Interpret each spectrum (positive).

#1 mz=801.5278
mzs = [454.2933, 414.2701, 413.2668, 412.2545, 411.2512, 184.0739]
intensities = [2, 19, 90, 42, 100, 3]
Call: Tentative composition C48H74NaO8+. This ion alone may not settle the call. Elutes at 4.8 min.

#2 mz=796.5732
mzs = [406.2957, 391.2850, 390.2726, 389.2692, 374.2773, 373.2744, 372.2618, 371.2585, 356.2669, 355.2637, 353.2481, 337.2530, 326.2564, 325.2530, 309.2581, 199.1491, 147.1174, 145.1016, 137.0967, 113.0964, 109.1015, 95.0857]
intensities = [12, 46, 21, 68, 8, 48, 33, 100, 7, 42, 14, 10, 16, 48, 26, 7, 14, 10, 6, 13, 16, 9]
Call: Tentative composition C48H78NO8+. Elutes at 4.8 min.
Chance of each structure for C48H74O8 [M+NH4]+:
CC(CCC(=O)O)C1CCC2C3CCC4CC(OC(=O)CCC(C)C5CCC6C7C(O)CC8CC(O)CCC8(C)C7CC(=O)C56C)CCC4(C)C3CC(=O)C12C (in silico) 0.13
none of these 0.87

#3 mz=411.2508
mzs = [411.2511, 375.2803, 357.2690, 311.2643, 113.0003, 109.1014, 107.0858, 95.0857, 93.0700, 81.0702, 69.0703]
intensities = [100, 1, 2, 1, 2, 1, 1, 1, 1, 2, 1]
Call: Tentative composition C24H36NaO4+. Elutes at 4.8 min.
Chance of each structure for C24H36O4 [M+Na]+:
3,12-Diketocholanic acid, CC(CCC(=O)O)C1CCC2C3CCC4CC(=O)CCC4(C)C3CC(=O)C12C 0.37
none of these 0.63

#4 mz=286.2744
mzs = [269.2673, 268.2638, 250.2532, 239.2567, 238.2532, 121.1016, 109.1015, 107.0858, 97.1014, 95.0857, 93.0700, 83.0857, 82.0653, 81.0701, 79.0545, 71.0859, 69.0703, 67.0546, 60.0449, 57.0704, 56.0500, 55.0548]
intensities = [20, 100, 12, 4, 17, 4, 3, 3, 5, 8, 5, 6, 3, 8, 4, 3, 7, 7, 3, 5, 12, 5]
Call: Neutral losses: H2O to 268.2638, 2 H2O to 250.2532. Likely formula C17H35NO2 ([M+H]+, ion C17H36NO2+). Class: Organooxygen compounds. Elutes at 4.8 min.

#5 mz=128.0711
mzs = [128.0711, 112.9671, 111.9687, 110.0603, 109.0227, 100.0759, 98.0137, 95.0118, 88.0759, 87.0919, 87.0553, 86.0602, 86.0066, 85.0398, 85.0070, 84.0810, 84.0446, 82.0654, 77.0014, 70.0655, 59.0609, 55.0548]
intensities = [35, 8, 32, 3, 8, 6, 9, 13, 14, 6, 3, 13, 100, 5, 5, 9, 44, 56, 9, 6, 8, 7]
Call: Neutral losses: C2H2O to 86.0602, CH2O2 to 82.0654. Tentative composition C6H10NO2+. Elutes at 4.8 min.

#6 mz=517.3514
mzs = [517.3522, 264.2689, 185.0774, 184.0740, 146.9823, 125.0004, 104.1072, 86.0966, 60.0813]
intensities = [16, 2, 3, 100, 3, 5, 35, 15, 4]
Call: Low-mass fragments fit 104.1072 C5H14NO+, 86.0966 C5H12N+. Commonly read as 104.1072 (choline), though other structures fit. Formula: undetermined. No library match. Elutes at 4.8 min.

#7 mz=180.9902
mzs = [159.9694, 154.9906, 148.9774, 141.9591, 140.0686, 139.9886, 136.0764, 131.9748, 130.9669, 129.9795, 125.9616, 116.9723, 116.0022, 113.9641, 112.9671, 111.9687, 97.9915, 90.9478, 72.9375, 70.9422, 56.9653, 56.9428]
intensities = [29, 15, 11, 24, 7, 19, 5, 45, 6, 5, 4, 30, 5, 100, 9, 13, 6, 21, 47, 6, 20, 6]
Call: Likely inorganic or metal-containing ion. Elutes at 4.9 min.

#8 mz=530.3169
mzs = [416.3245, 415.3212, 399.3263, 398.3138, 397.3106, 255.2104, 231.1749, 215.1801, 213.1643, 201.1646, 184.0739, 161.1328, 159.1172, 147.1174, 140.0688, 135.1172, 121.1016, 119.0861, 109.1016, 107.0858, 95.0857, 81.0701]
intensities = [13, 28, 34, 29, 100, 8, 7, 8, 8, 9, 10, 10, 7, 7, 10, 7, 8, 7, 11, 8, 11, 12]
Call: Low-mass fragments fit 161.1328 C12H17+, 159.1172 C12H15+, 147.1174 C11H15+, 121.1016 C9H13+, 109.1016 C8H13+, 107.0858 C8H11+, 95.0857 C7H11+, 81.0701 C6H9+. Formula: undetermined. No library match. Elutes at 4.9 min.

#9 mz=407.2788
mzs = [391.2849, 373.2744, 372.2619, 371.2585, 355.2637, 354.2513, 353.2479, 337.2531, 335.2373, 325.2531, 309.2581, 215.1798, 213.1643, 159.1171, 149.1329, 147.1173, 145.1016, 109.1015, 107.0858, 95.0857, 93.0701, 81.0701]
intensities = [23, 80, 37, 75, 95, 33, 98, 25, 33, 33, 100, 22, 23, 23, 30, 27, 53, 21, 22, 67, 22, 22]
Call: Neutral losses: 2 H2O to 371.2585, 3 H2O to 353.2479. Likely formula C24H38O5 ([M+H]+, ion C24H39O5+). Class: Steroids and steroid derivatives. Elutes at 4.9 min.
Chance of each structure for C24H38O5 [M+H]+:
3-Dehydrocholic acid, CC(CCC(=O)O)C1CCC2C3C(O)CC4CC(=O)CCC4(C)C3CC(O)C12C 0.18
6alpha,7alpha-Dihydroxy-3-oxo-5beta-cholan-24-oic Acid, CC(CCC(=O)O)C1CCC2C3C(O)C(O)C4CC(=O)CCC4(C)C3CCC12C 0.08
CC(CCC(=O)O)C1CCC2C3C(O)CC4CC(O)CCC4(C)C3C(=O)CC12C 0.04
CC(CCC(=O)O)C1CC(=O)C2C3CCC4CC(O)CCC4(C)C3CC(O)C12C 0.03
none of these 0.67

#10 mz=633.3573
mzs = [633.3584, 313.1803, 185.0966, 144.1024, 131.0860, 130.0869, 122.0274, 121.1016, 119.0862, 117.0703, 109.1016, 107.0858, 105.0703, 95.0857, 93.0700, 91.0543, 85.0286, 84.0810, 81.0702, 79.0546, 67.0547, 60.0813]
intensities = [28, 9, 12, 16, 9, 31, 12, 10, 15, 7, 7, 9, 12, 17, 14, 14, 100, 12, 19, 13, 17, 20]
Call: Low-mass fragments fit 144.1024 C7H14NO2+, 130.0869 C6H12NO2+, 119.0862 C9H11+, 95.0857 C7H11+, 85.0286 C4H5O2+, 81.0702 C6H9+, 67.0547 C5H7+, 60.0813 C3H10N+. Commonly read as 85.0286 (the acylcarnitine marker), though other structures fit. Ranked ion formulas (unconfirmed): C34H53N2O7S+ 0.37. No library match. Elutes at 4.9 min.

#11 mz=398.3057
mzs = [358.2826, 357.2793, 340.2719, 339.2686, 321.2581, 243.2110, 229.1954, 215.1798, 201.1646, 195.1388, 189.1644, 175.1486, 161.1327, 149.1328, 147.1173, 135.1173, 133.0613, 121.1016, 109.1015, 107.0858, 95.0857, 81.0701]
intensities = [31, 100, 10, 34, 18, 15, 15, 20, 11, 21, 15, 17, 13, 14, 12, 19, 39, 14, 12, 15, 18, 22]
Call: Tentative composition C26H40NO2+. Elutes at 4.9 min.
Chance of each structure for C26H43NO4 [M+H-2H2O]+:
CC(=O)NC1CC2CC(O)CCC2(C)C2CCC3(C)C(C(C)CCC(=O)O)CCC3C12 0.10
CC(=O)NC1CCC2(C)C(C1)CC(O)C1C2CCC2(C)C(C(C)CCC(=O)O)CCC12 (in silico) 0.07
none of these 0.83

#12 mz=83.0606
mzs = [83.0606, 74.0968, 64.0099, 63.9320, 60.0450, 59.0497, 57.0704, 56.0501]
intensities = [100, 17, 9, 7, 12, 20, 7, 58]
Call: Neutral losses: HCN to 56.0501. The ion is C4H7N2+. May be an in-source fragment. Elutes at 4.9 min.

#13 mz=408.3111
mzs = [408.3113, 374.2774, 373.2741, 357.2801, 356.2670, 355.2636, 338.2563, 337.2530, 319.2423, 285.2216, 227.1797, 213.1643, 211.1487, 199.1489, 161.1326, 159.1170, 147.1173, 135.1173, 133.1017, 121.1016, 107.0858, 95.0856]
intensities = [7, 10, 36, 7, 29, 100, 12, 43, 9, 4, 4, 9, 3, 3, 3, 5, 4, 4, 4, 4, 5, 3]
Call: Neutral losses: H2O + NH3 to 373.2741. Tentatively 7alpha-hydroxy-3-oxo-5beta-cholan-24-oate, CC(CCC(=O)O)C1CCC2C3C(O)CC4CC(=O)CCC4(C)C3CCC12C or a related isomer (C24H38O4, [M+NH4]+). Class: Steroids and steroid derivatives. Elutes at 4.9 min.
Chance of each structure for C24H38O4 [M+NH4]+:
7alpha-hydroxy-3-oxo-5beta-cholan-24-oate, CC(CCC(=O)O)C1CCC2C3C(O)CC4CC(=O)CCC4(C)C3CCC12C 0.36
12alpha-hydroxy-3-oxo-5beta-cholan-24-oate, CC(CCC(=O)O)C1CCC2C3CCC4CC(=O)CCC4(C)C3CC(O)C12C 0.24
3beta-Hydroxy-11-oxo-5beta-cholan-24-oic Acid, CC(CCC(=O)O)C1CCC2C3CCC4CC(O)CCC4(C)C3C(=O)CC12C 0.06
CC(CCC(=O)O)C1CCC2C3CC(=O)C4CC(O)CCC4(C)C3CCC12C 0.05
none of these 0.29

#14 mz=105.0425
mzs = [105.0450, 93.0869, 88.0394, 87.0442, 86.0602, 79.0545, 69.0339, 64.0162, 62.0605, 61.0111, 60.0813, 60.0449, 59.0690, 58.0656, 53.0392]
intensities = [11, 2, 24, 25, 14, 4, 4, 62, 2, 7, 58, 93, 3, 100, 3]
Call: The ion is C4H6N2Na+. This ion alone may not settle the call. Elutes at 5.0 min.

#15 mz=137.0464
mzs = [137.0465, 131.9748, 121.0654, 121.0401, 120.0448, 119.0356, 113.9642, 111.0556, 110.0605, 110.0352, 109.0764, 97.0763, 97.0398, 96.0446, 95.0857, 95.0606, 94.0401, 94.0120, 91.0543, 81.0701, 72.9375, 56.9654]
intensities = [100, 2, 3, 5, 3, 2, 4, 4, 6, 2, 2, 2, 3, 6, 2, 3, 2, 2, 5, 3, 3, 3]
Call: Neutral losses: H2O to 119.0356, HCN to 110.0352, HNCO to 94.0401. Tentative composition C5H5N4O+. This scan alone may not settle the call. Elutes at 5.0 min.

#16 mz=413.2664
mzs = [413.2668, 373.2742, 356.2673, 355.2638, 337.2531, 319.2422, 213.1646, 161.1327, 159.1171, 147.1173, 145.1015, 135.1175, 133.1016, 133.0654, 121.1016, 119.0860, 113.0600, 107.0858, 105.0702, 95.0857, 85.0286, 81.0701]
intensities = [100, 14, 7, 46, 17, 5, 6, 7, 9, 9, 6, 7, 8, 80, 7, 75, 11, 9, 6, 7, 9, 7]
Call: Likely formula C24H38O4 ([M+Na]+, ion C24H38NaO4+). Class: Steroids and steroid derivatives. Elutes at 5.0 min.
Chance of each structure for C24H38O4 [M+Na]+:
Apocholic acid, CC(CCC(=O)O)C1CCC2=C3CCC4CC(O)CCC4(C)C3CC(O)C21C 0.30
3a,7k-chenodeoxy-cholic-acid, CC(CCC(=O)O)C1CCC2C3C(=O)CC4CC(O)CCC4(C)C3CCC12C 0.21
3beta-Hydroxy-11-oxo-5beta-cholan-24-oic Acid, CC(CCC(=O)O)C1CCC2C3CCC4CC(O)CCC4(C)C3C(=O)CC12C 0.07
6beta-Hydroxy-3-oxo-5beta-cholan-24-oic Acid, CC(CCC(=O)O)C1CCC2C3CC(O)C4CC(=O)CCC4(C)C3CCC12C 0.06
7beta-Hydroxy-12-oxo-5beta-cholan-24-oic Acid, CC(CCC(=O)O)C1CCC2C3C(O)CC4CCCCC4(C)C3CC(=O)C12C 0.03
none of these 0.33

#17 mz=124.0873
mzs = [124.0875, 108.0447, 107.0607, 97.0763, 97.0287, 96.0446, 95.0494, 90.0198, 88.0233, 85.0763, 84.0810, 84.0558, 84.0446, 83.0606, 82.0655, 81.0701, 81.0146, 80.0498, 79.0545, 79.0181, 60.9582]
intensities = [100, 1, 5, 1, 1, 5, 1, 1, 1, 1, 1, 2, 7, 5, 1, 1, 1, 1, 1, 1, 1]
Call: Neutral losses: NH3 to 107.0607. The ion is C6H10N3+. Elutes at 5.0 min.

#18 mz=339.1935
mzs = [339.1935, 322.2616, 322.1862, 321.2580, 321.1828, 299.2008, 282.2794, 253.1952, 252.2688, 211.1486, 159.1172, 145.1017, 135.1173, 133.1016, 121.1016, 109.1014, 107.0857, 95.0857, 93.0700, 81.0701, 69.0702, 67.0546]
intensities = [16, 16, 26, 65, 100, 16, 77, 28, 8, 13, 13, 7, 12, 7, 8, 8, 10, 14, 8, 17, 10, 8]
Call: Neutral losses: H2O to 321.1828. Likely formula C20H28O3 ([M+Na]+, ion C20H28NaO3+). Elutes at 5.0 min.
Chance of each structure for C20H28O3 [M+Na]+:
CC(C)(O)c1ccc2c(c1)CCC1C(C)(C(=O)O)CCCC21C 0.24
CC(C)c1ccc2c(c1)C(O)CC1C(C)(C(=O)O)CCCC21C 0.21
none of these 0.55

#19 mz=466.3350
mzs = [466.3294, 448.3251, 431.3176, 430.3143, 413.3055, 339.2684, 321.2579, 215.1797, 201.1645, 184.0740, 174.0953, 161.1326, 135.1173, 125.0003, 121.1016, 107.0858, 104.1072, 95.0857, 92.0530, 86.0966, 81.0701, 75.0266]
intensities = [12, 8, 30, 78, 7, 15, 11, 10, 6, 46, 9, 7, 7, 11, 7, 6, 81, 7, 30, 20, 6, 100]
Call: Neutral losses: 2 H2O to 430.3143. Low-mass fragments fit 161.1326 C12H17+, 135.1173 C10H15+, 121.1016 C9H13+, 107.0858 C8H11+, 104.1072 C5H14NO+, 95.0857 C7H11+, 86.0966 C5H12N+, 81.0701 C6H9+. Commonly read as 104.1072 (choline), though other structures fit. Ranked ion formulas (unconfirmed): C27H48NO3S+ 0.67. Top candidate: [M+H]+ of C27H47NO3S. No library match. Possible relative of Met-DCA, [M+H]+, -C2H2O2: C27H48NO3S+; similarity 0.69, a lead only. Elutes at 5.0 min.

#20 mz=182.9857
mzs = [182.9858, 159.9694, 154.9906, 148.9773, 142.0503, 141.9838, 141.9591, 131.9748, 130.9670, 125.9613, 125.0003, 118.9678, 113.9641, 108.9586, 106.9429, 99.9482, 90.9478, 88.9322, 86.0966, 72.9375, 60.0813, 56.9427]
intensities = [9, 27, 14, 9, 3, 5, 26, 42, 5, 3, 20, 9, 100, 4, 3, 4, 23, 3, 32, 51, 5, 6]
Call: Likely inorganic or metal-containing ion. Elutes at 5.1 min.

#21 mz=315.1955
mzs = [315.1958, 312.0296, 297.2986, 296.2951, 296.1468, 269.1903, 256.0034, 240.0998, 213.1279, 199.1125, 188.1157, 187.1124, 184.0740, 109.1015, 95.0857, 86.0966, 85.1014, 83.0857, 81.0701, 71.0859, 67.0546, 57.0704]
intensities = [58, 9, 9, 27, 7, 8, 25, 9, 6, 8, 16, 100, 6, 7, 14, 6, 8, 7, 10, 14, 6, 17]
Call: Main product ions: 187.1124 C13H15O+, 57.0704 C4H9+. [M+H]+ of C20H26O3; best candidate, uncertain: CC(C)c1ccc2c(c1)C(=O)CC1C(C)(C(=O)O)CCCC21C. Class: Prenol lipids. Elutes at 5.1 min.
Chance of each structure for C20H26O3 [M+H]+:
CC(C)c1ccc2c(c1)C(=O)CC1C(C)(C(=O)O)CCCC21C 0.51
CC(C)c1ccc2c(c1)C(=O)CC1C(C)(OC=O)CCCC21C 0.08
CC(C)c1ccc2c(c1)C(=O)CC1(C)C(C(=O)O)CCCC21C 0.05
none of these 0.36

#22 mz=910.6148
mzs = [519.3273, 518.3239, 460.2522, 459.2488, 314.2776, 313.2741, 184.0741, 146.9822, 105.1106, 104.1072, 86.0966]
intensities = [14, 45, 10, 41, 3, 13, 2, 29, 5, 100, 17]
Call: Low-mass fragments fit 104.1072 C5H14NO+, 86.0966 C5H12N+. Commonly read as 104.1072 (choline), though other structures fit. Formula: undetermined. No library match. Elutes at 5.1 min.

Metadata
Organism: Mus musculus
MS platform: Q-Exactive
Run details: material: feces
Study: assorted dataset
Tags: hypoxia atherosclerosis sleep apnea
Repository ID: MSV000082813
